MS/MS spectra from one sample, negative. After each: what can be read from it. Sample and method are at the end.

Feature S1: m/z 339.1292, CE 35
161.0544 72, 207.0867 999 C8H15O6-
Call: Tentative composition C13H23O10-. Estimated probability 0.77. It comes off at 1147 s.

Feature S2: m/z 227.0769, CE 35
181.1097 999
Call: Tentative composition C7H15O8-. This scan alone may not settle the call. Some main peaks are unassigned, so the spectrum may be mixed. It comes off at 1226 s.

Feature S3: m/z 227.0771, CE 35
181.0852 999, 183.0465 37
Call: Tentative composition C7H15O8-. Some main peaks are unassigned, so the spectrum may be mixed. It comes off at 1276 s.

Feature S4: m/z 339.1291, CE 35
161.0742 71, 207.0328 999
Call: Ranked ion formulas (unconfirmed): C17H24ClN2OS- (score 0.09, explains 67%). It comes off at 1302 s.

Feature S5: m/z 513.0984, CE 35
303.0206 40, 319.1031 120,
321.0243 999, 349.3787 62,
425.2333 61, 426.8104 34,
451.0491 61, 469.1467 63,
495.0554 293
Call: Ranked ion formulas (unconfirmed): C13H26N2O17P- (score 0.24, explains 55%). It comes off at 1210 s.

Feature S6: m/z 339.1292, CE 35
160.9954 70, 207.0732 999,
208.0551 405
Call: Tentative composition C13H23O10-. This scan alone may not settle the call. It comes off at 1336 s.

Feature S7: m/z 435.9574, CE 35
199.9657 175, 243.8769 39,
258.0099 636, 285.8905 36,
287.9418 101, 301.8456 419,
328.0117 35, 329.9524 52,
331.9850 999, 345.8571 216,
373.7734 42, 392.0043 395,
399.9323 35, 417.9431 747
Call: Reads as inorganic or metal-containing ion. Estimated probability 0.65. It comes off at 1218 s.

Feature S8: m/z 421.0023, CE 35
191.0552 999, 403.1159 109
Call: Ranked ion formulas (unconfirmed): C15H13BrF3N2O4- (score 0.88, explains 71%). Top candidate: [M-H]- of C15H14BrF3N2O4. It comes off at 1222 s.

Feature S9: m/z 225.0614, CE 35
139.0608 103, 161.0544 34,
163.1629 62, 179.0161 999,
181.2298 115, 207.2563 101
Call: Tentative composition C7H13O8-. Some main peaks are unassigned, so the spectrum may be mixed. It comes off at 1204 s.

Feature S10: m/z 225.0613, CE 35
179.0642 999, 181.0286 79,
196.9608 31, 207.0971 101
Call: Tentative composition C7H13O8-. This scan alone may not settle the call. Some main peaks are unassigned, so the spectrum may be mixed. It comes off at 1358 s.

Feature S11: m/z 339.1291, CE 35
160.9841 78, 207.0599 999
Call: Tentative composition C13H23O10-. This scan alone may not settle the call. Some main peaks are unassigned, so the spectrum may be mixed. It comes off at 1330 s.

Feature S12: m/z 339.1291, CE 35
161.0345 92, 161.9632 30,
207.0661 999 C11H11O4-, 208.0401 744,
294.2000 30
Call: Tentative composition C13H23O10-. This scan alone may not settle the call. Estimated probability 0.71. It comes off at 1361 s.

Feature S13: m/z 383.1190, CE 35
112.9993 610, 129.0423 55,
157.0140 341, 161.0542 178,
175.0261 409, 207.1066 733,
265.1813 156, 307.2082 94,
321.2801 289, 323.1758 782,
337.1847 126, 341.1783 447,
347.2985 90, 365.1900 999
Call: Tentative composition C14H23O12-. Some main peaks are unassigned, so the spectrum may be mixed. It comes off at 1247 s.

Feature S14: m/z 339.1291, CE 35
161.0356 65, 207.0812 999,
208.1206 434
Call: Tentative composition C13H23O10-. This scan alone may not settle the call. Some main peaks are unassigned, so the spectrum may be mixed. It comes off at 1333 s.

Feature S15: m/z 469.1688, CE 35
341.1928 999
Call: Unknown. It comes off at 1261 s.

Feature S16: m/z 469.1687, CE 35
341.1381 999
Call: No confident match or formula. It comes off at 1259 s.

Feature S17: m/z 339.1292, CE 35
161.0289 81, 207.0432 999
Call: Tentative composition C13H23O10-. This scan alone may not settle the call. Some main peaks are unassigned, so the spectrum may be mixed. It comes off at 1328 s.

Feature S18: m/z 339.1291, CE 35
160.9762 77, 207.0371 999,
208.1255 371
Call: Tentative composition C13H23O10-. This scan alone may not settle the call. It comes off at 1331 s.

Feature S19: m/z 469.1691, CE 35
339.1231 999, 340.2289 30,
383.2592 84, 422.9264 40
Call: Ranked ion formulas (unconfirmed): C22H29O11- (score 0.33, explains 48%); C26H29O6S- (score 0.18, explains 42%). It comes off at 1253 s.

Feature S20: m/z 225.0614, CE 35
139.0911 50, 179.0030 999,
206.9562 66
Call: Tentative composition C7H13O8-. Some main peaks are unassigned, so the spectrum may be mixed. It comes off at 1150 s.

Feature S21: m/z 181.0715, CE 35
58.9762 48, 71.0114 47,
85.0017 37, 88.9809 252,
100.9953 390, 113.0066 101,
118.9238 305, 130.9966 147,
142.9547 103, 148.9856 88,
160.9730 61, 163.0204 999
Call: Tentative composition C6H13O6-. Some main peaks are unassigned, so the spectrum may be mixed. It comes off at 1186 s.

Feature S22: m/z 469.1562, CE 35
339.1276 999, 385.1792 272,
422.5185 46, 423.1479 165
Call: Ranked ion formulas (unconfirmed): C22H31O7P2- (score 0.22, explains 81%). The spectrum may be mixed. It comes off at 1233 s.

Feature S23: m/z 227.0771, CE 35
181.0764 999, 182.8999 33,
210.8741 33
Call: Tentative composition C7H15O8-. Some main peaks are unassigned, so the spectrum may be mixed. It comes off at 1289 s.

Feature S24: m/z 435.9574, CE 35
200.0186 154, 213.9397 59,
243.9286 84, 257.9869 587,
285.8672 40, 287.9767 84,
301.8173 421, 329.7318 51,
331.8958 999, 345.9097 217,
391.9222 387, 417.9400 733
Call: Reads as inorganic or metal-containing ion. Estimated probability 0.65. It comes off at 1219 s.

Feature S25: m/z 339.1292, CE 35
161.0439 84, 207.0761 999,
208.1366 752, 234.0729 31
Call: Tentative composition C13H23O10-. This scan alone may not settle the call. Some main peaks are unassigned, so the spectrum may be mixed. It comes off at 1145 s.

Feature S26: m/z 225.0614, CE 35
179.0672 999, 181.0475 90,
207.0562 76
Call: Tentative composition C7H13O8-. Some main peaks are unassigned, so the spectrum may be mixed. It comes off at 1317 s.

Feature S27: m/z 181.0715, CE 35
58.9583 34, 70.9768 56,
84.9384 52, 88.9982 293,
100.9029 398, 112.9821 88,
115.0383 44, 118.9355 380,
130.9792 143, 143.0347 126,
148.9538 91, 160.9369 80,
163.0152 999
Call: Tentative composition C6H13O6-. Some main peaks are unassigned, so the spectrum may be mixed. It comes off at 1346 s.

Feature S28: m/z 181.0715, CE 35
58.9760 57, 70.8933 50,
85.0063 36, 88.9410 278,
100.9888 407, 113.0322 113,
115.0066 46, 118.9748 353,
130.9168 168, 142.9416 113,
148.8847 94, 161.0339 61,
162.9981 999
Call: Tentative composition C6H13O6-. Some main peaks are unassigned, so the spectrum may be mixed. It comes off at 1188 s.

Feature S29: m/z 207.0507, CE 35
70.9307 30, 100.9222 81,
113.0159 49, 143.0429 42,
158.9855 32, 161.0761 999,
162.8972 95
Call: The ion is C7H11O7-. This scan alone may not settle the call. Some main peaks are unassigned, so the spectrum may be mixed. The spectrum may be mixed. It comes off at 1354 s.

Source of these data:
Listed for the study as a whole: Petroselinum crispum, blank sample
MS platform: LTQ-FT (Thermo Fisher Scientific)
This injection: organism: Petroselinum crispum; treatment: cultivation shelf grown, 15N labeled; cultivar: Paramount
Title: LC-MS analysis of parsley
